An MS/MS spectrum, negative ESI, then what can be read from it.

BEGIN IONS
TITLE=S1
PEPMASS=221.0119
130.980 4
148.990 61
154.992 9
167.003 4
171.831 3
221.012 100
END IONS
Tentative formulas, best first: C10H6ClN2O2- 0.55. Top candidate: [M-H]- of C10H7ClN2O2. Assuming C10H6ClN2O2-: fragments: 167.003 C7H4ClN2O-, 154.992 C7H4ClO2-. Observed at 2.5 min. CE 30.

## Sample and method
Mass spectrometer: Thermo Q Exactive HF hybrid Orbitrap
Study design: HEK293T cells transfected with GFP or SCCPDH-Myc were treated with DMSO or the CF corrector VX-445 to probe the off-target SCCPDH. Untargeted metabolomics tests whether SCCPDH overexpression alters amino acid metabolism and whether VX-445 gives opposite changes.
Run details: run type: pooled QC; material: HEK cells; chromatography: HILIC; XBridge BEH Amide (100 x 2.1mm,2.5um)
Data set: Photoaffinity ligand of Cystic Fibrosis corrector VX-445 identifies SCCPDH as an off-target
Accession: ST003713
